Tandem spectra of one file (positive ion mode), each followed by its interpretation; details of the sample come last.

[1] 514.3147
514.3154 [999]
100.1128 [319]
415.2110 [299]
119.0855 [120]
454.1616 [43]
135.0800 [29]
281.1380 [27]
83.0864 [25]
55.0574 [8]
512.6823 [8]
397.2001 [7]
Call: Low-mass fragments fit 119.0855 C9H11+, 100.1128 C6H14N+, 83.0864 C6H11+. Formula candidates: C30H44NO6+ 0.26. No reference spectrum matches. RT 0.8 min.

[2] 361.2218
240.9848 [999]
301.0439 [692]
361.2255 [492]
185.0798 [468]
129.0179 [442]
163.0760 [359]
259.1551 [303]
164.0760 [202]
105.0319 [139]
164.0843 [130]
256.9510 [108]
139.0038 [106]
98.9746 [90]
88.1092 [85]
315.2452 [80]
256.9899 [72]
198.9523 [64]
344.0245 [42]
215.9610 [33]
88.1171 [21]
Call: Composition C18H33O7+; not identified further. This scan alone may not settle the call. RT 1.2 min.

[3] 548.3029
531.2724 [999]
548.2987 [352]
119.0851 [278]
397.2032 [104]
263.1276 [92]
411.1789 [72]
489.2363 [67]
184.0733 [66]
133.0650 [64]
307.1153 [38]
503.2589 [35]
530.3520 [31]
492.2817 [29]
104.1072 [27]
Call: Ion C33H42NO6+, likely [M+NH4]+ of C33H38O6; structure open. Estimated probability 0.89. RT 2.0 min.
Assigned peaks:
- 119.0851 C9H11+
- 133.0650 C9H9O+
- 263.1276 C15H19O4+
- 397.2032 C24H29O5+
- 411.1789 C24H27O6+
- 531.2724 C33H39O6+ (loss of NH3)
- 548.2987 precursor

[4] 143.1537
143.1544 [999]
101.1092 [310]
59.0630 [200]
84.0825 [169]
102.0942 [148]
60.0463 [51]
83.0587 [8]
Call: Tentative composition C8H19N2+. This scan alone may not settle the call. RT 2.1 min.

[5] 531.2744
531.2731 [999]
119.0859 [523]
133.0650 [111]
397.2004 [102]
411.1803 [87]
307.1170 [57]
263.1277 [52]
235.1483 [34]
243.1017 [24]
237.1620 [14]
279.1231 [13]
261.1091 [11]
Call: Tentative composition C33H39O6+. This ion alone may not settle the call. Estimated probability 0.88. RT 2.2 min.
Assigned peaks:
- 119.0859 C9H11+
- 133.0650 C9H9O+
- 235.1483 C18H19+
- 243.1017 C15H15O3+
- 263.1277 C15H19O4+
- 307.1170 C16H19O6+
- 397.2004 C24H29O5+
- 411.1803 C24H27O6+
- 531.2731 precursor

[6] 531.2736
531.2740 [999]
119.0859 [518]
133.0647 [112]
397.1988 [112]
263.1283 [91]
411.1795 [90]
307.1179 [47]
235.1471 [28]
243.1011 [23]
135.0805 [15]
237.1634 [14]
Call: Tentative composition C33H39O6+. This ion alone may not settle the call. Estimated probability 0.88. RT 2.6 min.
Assigned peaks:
- 119.0859 C9H11+
- 133.0647 C9H9O+
- 243.1011 C15H15O3+
- 263.1283 C15H19O4+
- 307.1179 C16H19O6+
- 411.1795 C24H27O6+
- 531.2740 precursor

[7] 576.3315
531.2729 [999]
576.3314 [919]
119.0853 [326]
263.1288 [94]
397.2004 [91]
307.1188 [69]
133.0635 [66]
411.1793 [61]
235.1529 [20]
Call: Precursor loses C2H7N to 531.2729. Low-mass fragments fit 119.0853 C9H11+. No confident formula. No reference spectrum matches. RT 2.6 min.

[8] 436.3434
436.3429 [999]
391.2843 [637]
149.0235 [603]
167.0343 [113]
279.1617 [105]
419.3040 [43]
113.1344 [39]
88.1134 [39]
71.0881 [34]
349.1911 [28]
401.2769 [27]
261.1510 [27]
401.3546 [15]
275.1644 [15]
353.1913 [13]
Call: Tentative composition C26H46NO4+. This scan alone may not settle the call. Estimated probability 0.74. RT 3.3 min.
Assigned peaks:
- 149.0235 C8H5O3+
- 167.0343 C8H7O4+
- 391.2843 C24H39O4+ (loss of C2H7N)
- 436.3429 precursor

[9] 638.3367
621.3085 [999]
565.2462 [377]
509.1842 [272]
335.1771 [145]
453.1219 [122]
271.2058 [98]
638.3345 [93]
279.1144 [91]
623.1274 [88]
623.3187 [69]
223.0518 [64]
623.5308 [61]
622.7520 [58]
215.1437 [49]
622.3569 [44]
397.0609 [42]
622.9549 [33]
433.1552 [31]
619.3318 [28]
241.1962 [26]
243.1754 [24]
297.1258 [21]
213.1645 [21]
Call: Tentative composition C33H54NO7P2+. Estimated probability 0.59. RT 4.7 min.
Chance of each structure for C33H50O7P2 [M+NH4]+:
- CC(C)(C)c1ccc(OP2OCC3(CO2)COP(=O)(Oc2ccc(C(C)(C)C)cc2C(C)(C)C)OC3)c(C(C)(C)C)c1 39%
- something else 61%
Assigned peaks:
- 215.1437 C15H19O+
- 223.0518 C11H12O3P+
- 271.2058 C19H27O+
- 397.0609 C17H19O7P2+
- 453.1219 C21H27O7P2+
- 509.1842 C25H35O7P2+
- 565.2462 C29H43O7P2+ (loss of C4H11N)
- 621.3085 C33H51O7P2+ (loss of NH3)
- 638.3345 precursor

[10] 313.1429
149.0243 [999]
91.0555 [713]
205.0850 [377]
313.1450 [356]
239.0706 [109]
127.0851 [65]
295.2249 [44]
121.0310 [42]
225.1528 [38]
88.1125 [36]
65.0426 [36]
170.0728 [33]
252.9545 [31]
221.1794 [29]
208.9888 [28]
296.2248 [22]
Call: [M+H]+ of C19H20O4; probably Benzyl butyl phthalate, CCCCOC(=O)c1ccccc1C(=O)OCc1ccccc1 or a near isomer. Likely class: Benzene and substituted derivatives. This scan alone may not settle the call. Estimated probability 0.80. RT 4.9 min.
Chance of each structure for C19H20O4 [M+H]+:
- Benzyl butyl phthalate, CCCCOC(=O)c1ccccc1C(=O)OCc1ccccc1 80%
- something else 20%
Assigned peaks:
- 149.0243 C8H5O3+
- 239.0706 C15H11O3+ (loss of C4H10O)
- 313.1450 precursor

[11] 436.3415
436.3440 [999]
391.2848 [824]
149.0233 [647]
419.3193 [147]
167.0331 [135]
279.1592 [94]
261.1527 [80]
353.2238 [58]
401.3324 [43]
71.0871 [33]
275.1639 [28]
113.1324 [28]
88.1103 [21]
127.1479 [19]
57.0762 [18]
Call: [M+NH4]+ of C26H42O4; probably Diisononyl phthalate, CC(C)CCCCCCOC(=O)c1ccccc1C(=O)OCCCCCCC(C)C or a near isomer. Likely class: Benzene and substituted derivatives. This scan alone may not settle the call. Estimated probability 0.70. RT 5.0 min.
Chance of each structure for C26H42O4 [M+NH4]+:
- Diisononyl phthalate, CC(C)CCCCCCOC(=O)c1ccccc1C(=O)OCCCCCCC(C)C 70%
- Bis(3,5,5-trimethylhexyl) phthalate, CC(CCOC(=O)c1ccccc1C(=O)OCCC(C)CC(C)(C)C)CC(C)(C)C 6%
- Dinonyl phthalate, CCCCCCCCCOC(=O)c1ccccc1C(=O)OCCCCCCCCC 3%
- something else 21%
Assigned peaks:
- 149.0233 C8H5O3+
- 279.1592 C16H23O4+
- 391.2848 C24H39O4+ (loss of C2H7N)
- 436.3440 precursor

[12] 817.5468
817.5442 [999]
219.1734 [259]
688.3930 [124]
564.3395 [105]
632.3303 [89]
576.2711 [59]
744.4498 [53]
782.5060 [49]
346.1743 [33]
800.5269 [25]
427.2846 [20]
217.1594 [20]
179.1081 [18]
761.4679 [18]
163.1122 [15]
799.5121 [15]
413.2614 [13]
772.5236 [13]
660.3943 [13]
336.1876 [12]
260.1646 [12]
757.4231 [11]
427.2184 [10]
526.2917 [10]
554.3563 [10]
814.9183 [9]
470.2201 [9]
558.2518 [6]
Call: Ion C48H73N4O7+, likely [M+NH4]+ of C48H69N3O7; structure open. RT 5.3 min.

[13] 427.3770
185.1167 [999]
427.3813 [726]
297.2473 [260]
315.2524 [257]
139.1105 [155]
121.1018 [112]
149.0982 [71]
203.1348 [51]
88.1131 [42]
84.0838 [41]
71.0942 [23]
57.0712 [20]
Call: Ion C26H51O4+, likely [M+H]+ of C26H50O4; structure open. Likely class: Fatty Acyls. This scan alone may not settle the call. Estimated probability 0.93. RT 5.5 min.
Chance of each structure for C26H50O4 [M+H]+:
- Dioctyl sebacate, CCCCCCCCOC(=O)CCCCCCCCC(=O)OCCCCCCCC 30%
- bis (2ethylhexyl) sebacate, CCCCC(CC)COC(=O)CCCCCCCCC(=O)OCC(CC)CCCC 7%
- 10-O-(2-ethylhexyl) 1-O-octyl decanedioate, CCCCCCCCOC(=O)CCCCCCCCC(=O)OCC(CC)CCCC 5%
- bis(6-methylheptyl) decanedioate, CC(C)CCCCCOC(=O)CCCCCCCCC(=O)OCCCCCC(C)C 3%
- something else 55%
Assigned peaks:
- 121.1018 C9H13+
- 185.1167 C10H17O3+
- 315.2524 C18H35O4+
- 427.3813 precursor

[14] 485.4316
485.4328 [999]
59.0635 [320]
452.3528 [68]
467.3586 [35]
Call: Tentative composition C28H57N2O4+. This ion alone may not settle the call. RT 5.5 min.

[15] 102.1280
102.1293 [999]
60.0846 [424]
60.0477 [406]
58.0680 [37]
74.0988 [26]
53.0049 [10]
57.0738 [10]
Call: Tentative composition C6H16N+. RT 7.5 min.

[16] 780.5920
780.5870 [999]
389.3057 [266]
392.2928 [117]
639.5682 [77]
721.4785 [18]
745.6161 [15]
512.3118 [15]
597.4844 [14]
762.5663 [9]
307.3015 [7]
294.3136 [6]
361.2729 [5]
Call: A weak lead: PE O-40:5, C45H82NO7P, [M+H]+. Estimated probability 0.52. RT 7.6 min.
Assigned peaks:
- 389.3057 C25H41O3+
- 392.2928 C20H43NO4P+
- 512.3118 C27H47NO6P+
- 597.4844 C32H70O7P+
- 780.5870 precursor

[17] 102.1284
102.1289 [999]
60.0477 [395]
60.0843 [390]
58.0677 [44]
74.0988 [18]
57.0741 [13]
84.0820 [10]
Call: Tentative composition C6H16N+. RT 7.8 min.

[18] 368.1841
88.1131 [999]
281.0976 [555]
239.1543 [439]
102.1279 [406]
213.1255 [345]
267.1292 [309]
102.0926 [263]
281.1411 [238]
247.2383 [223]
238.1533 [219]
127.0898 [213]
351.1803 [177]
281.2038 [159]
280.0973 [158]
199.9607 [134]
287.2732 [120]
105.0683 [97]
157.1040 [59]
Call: Low-mass fragments fit 102.1279 C6H16N+, 88.1131 C5H14N+. No confident formula. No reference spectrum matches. RT 10.7 min.

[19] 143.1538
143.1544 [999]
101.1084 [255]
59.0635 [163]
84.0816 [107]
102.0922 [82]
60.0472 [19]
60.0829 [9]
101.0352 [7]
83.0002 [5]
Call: Ion C8H19N2+, likely [M+H]+ of C8H18N2; structure open. Likely class: Organonitrogen compounds. Estimated probability 0.87. RT 17.9 min.
Chance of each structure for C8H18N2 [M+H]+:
- N,N'-di(propan-2-yl)ethene-1,2-diamine, CC(C)NC=CNC(C)C 6%
- N,N'-di(propan-2-yl)ethanimidamide, CC(=NC(C)C)NC(C)C 6%
- something else 88%
Assigned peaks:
- 84.0816 C5H10N+ (loss of C3H9N)
- 101.1084 C5H13N2+ (loss of C3H6)
- 143.1544 precursor

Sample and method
Organism: Homo sapiens
Method: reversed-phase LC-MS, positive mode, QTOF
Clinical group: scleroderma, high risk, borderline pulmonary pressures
Material: plasma
Treatment: peak exercise
Dataset: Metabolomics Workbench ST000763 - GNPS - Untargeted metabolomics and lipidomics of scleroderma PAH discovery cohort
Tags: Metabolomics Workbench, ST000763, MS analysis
